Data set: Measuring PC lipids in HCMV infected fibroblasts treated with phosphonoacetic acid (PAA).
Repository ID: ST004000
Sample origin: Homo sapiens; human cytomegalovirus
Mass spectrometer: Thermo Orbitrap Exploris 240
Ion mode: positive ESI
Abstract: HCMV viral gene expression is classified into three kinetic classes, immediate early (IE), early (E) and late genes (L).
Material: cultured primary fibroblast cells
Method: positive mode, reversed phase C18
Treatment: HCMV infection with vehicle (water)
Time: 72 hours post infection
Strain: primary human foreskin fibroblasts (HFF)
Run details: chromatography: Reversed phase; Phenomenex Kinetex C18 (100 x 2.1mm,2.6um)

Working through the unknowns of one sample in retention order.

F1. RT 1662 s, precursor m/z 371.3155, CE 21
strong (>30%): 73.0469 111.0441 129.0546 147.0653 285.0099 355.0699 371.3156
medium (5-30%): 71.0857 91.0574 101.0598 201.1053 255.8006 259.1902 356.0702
[M+H]+ of C22H42O4, probably Di(2-ethylhexyl) adipate, CCCCC(CC)COC(=O)CCCCC(=O)OCC(CC)CCCC. Likely class: Fatty Acyls. A better scan would help confirm this.
Possible structures for C22H42O4 [M+H]+ (probability): Di(2-ethylhexyl) adipate, CCCCC(CC)COC(=O)CCCCC(=O)OCC(CC)CCCC 0.84; Dioctyl adipate, CCCCCCCCOC(=O)CCCCC(=O)OCCCCCCCC 0.03; something else 0.13

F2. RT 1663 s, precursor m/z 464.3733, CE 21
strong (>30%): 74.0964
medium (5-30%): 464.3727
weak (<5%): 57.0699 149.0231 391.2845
Ion formula probably C28H50NO4+.

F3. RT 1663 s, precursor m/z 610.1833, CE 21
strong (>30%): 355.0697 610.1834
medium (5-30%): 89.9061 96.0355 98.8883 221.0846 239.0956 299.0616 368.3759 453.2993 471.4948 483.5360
Likely siloxane background ion. A better scan would help confirm this.

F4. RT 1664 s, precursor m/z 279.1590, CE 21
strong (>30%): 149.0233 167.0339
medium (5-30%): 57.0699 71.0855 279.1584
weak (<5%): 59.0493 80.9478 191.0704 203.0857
Fragments: 167.0339 C8H7O4+, 149.0233 C8H5O3+, 71.0855 C5H11+, 57.0699 C4H9+. Tentatively MEHP, CCCCC(CC)COC(=O)c1ccccc1C(=O)O (C16H22O4, [M+H]+).
Possible structures for C16H22O4 [M+H]+ (probability): MEHP, CCCCC(CC)COC(=O)c1ccccc1C(=O)O 0.67; Octyl hydrogen phthalate, CCCCCCCCOC(=O)c1ccccc1C(=O)O 0.04; something else 0.29

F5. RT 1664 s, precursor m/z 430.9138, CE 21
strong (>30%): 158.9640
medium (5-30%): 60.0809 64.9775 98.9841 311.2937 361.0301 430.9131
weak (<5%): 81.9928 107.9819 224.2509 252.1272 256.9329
Likely inorganic or metal-containing ion. A better scan would help confirm this. The spectrum may be mixed.

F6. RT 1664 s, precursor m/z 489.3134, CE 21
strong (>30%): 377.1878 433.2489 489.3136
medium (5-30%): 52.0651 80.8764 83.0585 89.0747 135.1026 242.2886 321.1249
C29H46O4P+; most likely C29H45O4P as [M+H]+. No structure assigned.
Possible structures for C29H45O4P [M+H]+ (probability): bis(2,4-ditert-butylphenyl) methyl phosphate, COP(=O)(Oc1ccc(C(C)(C)C)cc1C(C)(C)C)Oc1ccc(C(C)(C)C)cc1C(C)(C)C 0.20; something else 0.80

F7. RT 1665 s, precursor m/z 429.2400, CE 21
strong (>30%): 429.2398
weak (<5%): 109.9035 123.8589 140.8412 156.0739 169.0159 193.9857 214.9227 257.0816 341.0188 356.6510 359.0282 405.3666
Likely siloxane background ion. A better scan would help confirm this.

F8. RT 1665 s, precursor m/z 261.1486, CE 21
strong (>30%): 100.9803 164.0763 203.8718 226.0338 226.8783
Ion formula probably C16H21O3+. A better scan would help confirm this.

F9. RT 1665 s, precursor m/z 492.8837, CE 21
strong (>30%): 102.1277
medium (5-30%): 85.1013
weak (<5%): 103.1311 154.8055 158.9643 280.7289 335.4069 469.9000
Formula: undetermined. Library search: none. The spectrum may be mixed.

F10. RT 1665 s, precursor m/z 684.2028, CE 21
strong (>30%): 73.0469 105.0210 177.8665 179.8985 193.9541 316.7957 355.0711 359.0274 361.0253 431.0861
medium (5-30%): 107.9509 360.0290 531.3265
Likely siloxane background ion. A better scan would help confirm this.

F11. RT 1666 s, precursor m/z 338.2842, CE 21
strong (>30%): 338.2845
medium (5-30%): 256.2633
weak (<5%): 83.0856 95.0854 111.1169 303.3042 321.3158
Formula: undetermined. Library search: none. The spectrum may be mixed.

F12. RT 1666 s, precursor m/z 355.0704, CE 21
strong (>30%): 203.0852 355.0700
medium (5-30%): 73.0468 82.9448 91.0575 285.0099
Likely siloxane background ion.

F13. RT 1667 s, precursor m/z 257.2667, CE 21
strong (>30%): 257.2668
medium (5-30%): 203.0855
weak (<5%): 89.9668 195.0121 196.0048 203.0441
Ion formula probably C16H34NO+. The selected precursor is its M+1 isotope peak.

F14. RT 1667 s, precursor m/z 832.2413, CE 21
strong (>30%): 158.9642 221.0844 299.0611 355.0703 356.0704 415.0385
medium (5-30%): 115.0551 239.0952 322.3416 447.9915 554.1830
Likely siloxane background ion. A better scan would help confirm this.

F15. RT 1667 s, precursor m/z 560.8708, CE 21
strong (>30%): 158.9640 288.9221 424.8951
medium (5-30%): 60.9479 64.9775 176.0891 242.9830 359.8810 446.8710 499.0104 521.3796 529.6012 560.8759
Likely inorganic or metal-containing ion.

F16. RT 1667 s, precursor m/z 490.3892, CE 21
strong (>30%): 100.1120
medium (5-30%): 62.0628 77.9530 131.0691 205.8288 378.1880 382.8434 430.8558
Ion formula probably C30H52NO4+.

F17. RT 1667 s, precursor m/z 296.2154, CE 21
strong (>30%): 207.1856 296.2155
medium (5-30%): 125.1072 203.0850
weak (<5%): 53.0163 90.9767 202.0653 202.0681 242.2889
Candidate ion formulas, none certain: C16H30N3S+ 0.63. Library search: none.

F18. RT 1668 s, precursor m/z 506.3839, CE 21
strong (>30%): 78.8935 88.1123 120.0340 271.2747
Ion formula probably C30H52NO5+. Much of the strong signal is not assigned to this ion.

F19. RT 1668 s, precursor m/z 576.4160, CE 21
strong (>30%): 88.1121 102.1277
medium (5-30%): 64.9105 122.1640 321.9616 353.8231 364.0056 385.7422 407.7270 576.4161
Formula: undetermined. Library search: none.

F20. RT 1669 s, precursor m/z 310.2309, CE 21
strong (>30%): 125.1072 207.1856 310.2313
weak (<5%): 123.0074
Tentatively N,N'-dicyclohexylthiomorpholine-4-carboximidamide, C1CCC(N=C(NC2CCCCC2)N2CCSCC2)CC1 (C17H31N3S, [M+H]+). A better scan would help confirm this.
Possible structures for C17H31N3S [M+H]+ (probability): N,N'-dicyclohexylthiomorpholine-4-carboximidamide, C1CCC(N=C(NC2CCCCC2)N2CCSCC2)CC1 0.52; something else 0.48

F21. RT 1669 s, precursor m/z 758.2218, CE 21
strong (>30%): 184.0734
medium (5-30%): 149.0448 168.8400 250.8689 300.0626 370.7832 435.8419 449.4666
Likely siloxane background ion. A better scan would help confirm this.

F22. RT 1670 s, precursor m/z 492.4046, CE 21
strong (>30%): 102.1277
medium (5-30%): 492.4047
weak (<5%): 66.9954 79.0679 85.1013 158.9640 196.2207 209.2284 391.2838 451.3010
Fragment formulas: 102.1277 C6H16N+, 85.1013 C6H13+. Tentatively CCCCCCNC(=O)CCC(C)C1CCC2C3C(O)CC4CC(O)CCC4(C)C3CC(O)C12C (C30H53NO4, [M+H]+).
Possible structures for C30H53NO4 [M+H]+ (probability): CCCCCCNC(=O)CCC(C)C1CCC2C3C(O)CC4CC(O)CCC4(C)C3CC(O)C12C 0.51; CCCCCCNC(=O)CCC(C)C1CCC2C3C(O)C(O)C4CC(O)CCC4(C)C3CCC12C (in silico) 0.04; something else 0.45
